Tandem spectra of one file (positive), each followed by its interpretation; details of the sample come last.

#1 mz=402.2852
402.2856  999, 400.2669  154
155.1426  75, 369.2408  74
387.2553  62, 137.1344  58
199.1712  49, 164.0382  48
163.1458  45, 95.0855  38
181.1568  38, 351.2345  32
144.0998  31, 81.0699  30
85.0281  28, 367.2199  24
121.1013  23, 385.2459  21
Best ion formula, uncertain: C21H40NO6+. RT = 282 s

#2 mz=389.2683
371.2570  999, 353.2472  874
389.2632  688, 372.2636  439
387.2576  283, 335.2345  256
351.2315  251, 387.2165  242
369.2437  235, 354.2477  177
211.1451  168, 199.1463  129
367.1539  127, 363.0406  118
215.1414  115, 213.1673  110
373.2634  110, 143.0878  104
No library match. Formula: undetermined. Precursor loses H2O to 371.2570, 2 H2O to 353.2472. RT = 257 s

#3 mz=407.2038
407.2036  999 C18H35N2O4S2+ (precursor), 359.2005  251 C17H31N2O4S+ (loss of CH4S)
219.0888  248 C10H19OS2+, 123.0806  224 C8H11O+
189.1236  193 C8H17N2O3+, 171.0850  191 C9H15OS+
389.1951  145 C18H33N2O3S2+ (loss of H2O), 254.1572  97 C14H24NOS+
129.1034  88 C6H13N2O+, 387.2532  86
353.2465  82, 317.1870  62
172.0936  61, 371.2617  59
388.2601  55, 220.0942  51
84.0802  50 C5H10N+, 389.2694  49
C18H35N2O4S2+; most likely C18H34N2O4S2 as [M+H]+. No structure assigned. Likely class: Carboxylic acids and derivatives. (p = 0.85). RT = 263 s.
Ranked candidates for C18H34N2O4S2 [M+H]+: CSCCC(CCCCC(=O)NCCCCC(NC(C)=O)C(=O)O)SC (in silico), p=12% | not listed, p=88%

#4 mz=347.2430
293.2116  999 C18H29O3+ (loss of 3 H2O), 311.2202  978
275.2017  296 C18H27O2+ (loss of H8O4), 312.2237  202
294.2191  184 C18H30O3+•, 276.2042  117
345.1876  89, 295.2124  70 C14H31O6+ (loss of C4H4)
239.1806  68, 261.1171  64
265.2152  63 C17H29O2+ (loss of CH6O4), 329.1809  59
257.1896  58 C18H25O+ (loss of H10O5), 277.2123  53
165.1308  52, 149.1331  51 C11H17+
327.2033  51, 135.1176  49 C10H15+
C18H35O6+; most likely C18H34O6 as [M+H]+. No structure assigned. This scan alone may not settle the call. (p = 0.81). RT = 279 s.
Ranked candidates for C18H34O6 [M+H]+: Phloionic acid, O=C(O)CCCCCCCC(O)C(O)CCCCCCCC(=O)O, p=39% | not listed, p=61%

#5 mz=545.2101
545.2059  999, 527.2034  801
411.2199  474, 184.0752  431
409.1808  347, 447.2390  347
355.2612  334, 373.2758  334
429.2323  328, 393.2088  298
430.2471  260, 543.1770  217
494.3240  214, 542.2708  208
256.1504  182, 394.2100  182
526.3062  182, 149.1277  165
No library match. Ranked ion formulas (unconfirmed): C23H37N4O7S2+ (score 0.08, explains 72%). By mass alone: 149.1277 C6H17N2O2+. RT = 275 s

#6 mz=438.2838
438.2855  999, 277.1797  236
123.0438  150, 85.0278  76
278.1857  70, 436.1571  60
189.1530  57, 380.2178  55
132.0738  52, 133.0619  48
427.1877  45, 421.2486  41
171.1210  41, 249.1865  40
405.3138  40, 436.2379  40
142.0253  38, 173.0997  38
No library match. Formula: undetermined. By mass alone: 85.0278 C4H5O2+. RT = 281 s

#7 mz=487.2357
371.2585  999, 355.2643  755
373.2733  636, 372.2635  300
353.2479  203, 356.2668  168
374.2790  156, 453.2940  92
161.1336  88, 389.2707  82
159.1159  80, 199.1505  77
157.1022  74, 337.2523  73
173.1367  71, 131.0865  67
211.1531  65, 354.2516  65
Best ion formula, uncertain: C24H39O8S+. This scan alone may not settle the call. RT = 272 s

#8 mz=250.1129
250.1124  999 C11H16N5S+ (precursor), 182.0508  674 C6H8N5S+ (loss of C5H8)
134.0457  160 C5H4N5+, 183.0492  76
165.0200  56, 194.0476  55
204.1357  44, 135.0835  31
228.0977  30, 91.0544  25
140.0817  23, 239.0993  23
152.0572  21, 139.1505  20
145.0757  20
[M+H]+ of C11H15N5S; best candidate, uncertain: N-(3-methylbut-2-enyl)-2-methylsulfanyl-7H-purin-6-amine, CSc1nc(NCC=C(C)C)c2[nH]cnc2n1. This scan alone may not settle the call. (p = 0.54). RT = 265 s.
Ranked candidates for C11H15N5S [M+H]+: N-(3-methylbut-2-enyl)-2-methylsulfanyl-7H-purin-6-amine, CSc1nc(NCC=C(C)C)c2[nH]cnc2n1, p=54% | not listed, p=46%

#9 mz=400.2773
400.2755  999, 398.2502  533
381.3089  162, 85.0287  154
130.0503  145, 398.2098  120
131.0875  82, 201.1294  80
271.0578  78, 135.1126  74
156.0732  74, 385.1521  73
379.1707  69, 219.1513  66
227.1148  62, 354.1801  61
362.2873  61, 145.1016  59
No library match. Formula: undetermined. By mass alone: 145.1016 C11H13+, 135.1126 C5H15N2O2+, 130.0503 C5H8NO3+, 85.0287 C4H5O2+. RT = 260 s

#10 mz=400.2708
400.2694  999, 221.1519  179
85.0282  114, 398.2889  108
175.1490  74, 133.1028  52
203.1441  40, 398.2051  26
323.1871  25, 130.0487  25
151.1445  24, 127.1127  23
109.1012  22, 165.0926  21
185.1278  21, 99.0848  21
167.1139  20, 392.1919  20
Best ion formula, uncertain: C21H38NO6+. RT = 279 s

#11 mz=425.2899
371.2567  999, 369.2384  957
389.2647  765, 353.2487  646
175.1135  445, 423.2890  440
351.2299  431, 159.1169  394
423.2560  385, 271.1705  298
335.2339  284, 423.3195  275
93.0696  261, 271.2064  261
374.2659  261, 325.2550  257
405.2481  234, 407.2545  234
C24H41O6+; most likely C24H40O6 as [M+H]+. No structure assigned. RT = 281 s

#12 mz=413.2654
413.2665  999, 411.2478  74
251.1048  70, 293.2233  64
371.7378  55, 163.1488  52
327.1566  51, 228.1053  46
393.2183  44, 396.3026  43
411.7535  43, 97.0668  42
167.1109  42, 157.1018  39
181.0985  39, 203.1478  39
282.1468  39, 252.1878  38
Best ion formula, uncertain: C24H38NaO4+. This scan alone may not settle the call. RT = 277 s

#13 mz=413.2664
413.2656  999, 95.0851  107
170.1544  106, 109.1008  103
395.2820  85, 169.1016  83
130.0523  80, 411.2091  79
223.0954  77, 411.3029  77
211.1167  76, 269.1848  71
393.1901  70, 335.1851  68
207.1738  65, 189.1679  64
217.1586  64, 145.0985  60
Best ion formula, uncertain: C24H38NaO4+. This scan alone may not settle the call. RT = 278 s

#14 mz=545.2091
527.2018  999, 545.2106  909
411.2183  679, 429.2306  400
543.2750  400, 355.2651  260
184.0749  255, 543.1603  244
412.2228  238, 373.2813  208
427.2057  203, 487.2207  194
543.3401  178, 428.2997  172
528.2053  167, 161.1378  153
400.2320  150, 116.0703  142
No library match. Formula: undetermined. By mass alone: 116.0703 C5H10NO2+. RT = 274 s

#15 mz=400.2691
400.2688  999 C21H38NO6+ (precursor), 221.1527  133 C14H21O2+
398.2917  71, 85.0283  70 C4H5O2+
175.1474  40 C13H19+, 203.1441  40 C14H19O+
137.0979  34, 119.0845  33
398.2488  27, 81.0696  22 C6H9+
144.0989  21, 385.3123  20
323.1816  17, 123.0798  17 C8H11O+
345.2530  16, 237.1423  15
153.0905  15 C9H13O2+, 173.1178  14 C9H17O3+
Best ion formula, uncertain: C21H38NO6+. (p = 0.80). RT = 278 s

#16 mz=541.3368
373.2734  999 C24H37O3+, 391.2851  783 C24H39O4+
355.2625  776, 356.2692  270
429.2984  184 C27H41O4+, 374.2813  153 C24H38O3+•
392.2867  125, 411.2186  108
159.1161  98, 527.1978  91
133.1004  76 C10H13+, 526.2864  69
541.3424  67 C29H49O9+ (precursor), 147.1180  63 C11H15+
183.1166  63 C14H15+, 538.3289  63
135.1192  60, 337.2479  57
C29H49O9+; most likely C29H48O9 as [M+H]+. No structure assigned. (p = 0.83). RT = 285 s

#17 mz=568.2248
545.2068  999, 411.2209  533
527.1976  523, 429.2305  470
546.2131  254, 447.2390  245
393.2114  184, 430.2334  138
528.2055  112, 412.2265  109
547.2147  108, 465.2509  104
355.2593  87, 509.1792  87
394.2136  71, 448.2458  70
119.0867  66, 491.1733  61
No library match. Formula: undetermined. By mass alone: 119.0867 C9H11+. RT = 276 s

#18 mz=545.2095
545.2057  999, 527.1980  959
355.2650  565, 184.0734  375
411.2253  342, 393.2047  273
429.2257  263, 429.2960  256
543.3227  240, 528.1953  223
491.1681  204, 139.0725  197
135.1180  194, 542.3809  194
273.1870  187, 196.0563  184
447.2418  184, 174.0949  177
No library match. Formula: undetermined. Precursor loses H2O to 527.1980. By mass alone: 135.1180 C10H15+. RT = 276 s

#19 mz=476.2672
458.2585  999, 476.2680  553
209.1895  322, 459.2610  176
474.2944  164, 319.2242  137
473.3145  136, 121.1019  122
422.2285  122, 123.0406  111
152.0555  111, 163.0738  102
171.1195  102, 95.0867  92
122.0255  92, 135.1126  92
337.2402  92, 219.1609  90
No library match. Formula: undetermined. Precursor loses H2O to 458.2585. By mass alone: 135.1126 C5H15N2O2+, 121.1019 C9H13+, 95.0867 C7H11+. RT = 261 s

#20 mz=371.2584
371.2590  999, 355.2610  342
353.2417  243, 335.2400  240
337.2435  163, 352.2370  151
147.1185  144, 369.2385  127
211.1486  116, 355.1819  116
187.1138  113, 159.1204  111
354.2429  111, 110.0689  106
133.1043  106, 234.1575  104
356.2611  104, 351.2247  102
Composition C24H35O3+; not identified further. This scan alone may not settle the call. RT = 264 s

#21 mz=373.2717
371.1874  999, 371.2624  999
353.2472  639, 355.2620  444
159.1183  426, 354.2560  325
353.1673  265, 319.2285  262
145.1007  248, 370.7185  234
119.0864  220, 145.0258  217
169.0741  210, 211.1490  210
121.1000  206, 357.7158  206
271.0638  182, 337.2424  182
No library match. Formula: undetermined. Precursor loses H2O to 355.2620. By mass alone: 119.0864 C9H11+. RT = 255 s

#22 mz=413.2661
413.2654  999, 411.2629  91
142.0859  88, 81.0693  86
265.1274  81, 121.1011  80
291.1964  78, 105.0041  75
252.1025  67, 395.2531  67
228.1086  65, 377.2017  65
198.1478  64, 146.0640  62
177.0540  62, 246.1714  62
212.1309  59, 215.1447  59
Best ion formula, uncertain: C24H38NaO4+. This scan alone may not settle the call. RT = 276 s

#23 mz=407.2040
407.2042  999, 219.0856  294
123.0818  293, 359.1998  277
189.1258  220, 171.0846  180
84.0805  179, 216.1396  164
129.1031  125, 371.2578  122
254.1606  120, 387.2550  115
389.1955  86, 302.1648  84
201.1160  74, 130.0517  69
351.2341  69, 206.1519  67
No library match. Formula: undetermined. Precursor loses H2O to 389.1955, CH4S to 359.1998. By mass alone: 129.1031 C6H13N2O+, 84.0805 C5H10N+. RT = 265 s

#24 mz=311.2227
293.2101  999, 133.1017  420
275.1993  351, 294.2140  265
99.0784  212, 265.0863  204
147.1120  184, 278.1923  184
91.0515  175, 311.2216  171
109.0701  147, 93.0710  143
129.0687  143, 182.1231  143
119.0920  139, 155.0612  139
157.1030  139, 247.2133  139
C18H31O4+; most likely C18H30O4 as [M+H]+. No structure assigned. Some main peaks are unassigned, so the spectrum may be mixed. RT = 278 s

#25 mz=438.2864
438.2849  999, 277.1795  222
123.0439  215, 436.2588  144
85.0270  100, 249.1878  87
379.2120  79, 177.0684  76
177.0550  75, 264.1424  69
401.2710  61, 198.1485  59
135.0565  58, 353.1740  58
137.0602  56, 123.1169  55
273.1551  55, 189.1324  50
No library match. Formula: undetermined. Precursor loses C3H9N to 379.2120. By mass alone: 123.1169 C9H15+. RT = 286 s

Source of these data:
Source: Mus musculus
Acquired on: maXis
Preparation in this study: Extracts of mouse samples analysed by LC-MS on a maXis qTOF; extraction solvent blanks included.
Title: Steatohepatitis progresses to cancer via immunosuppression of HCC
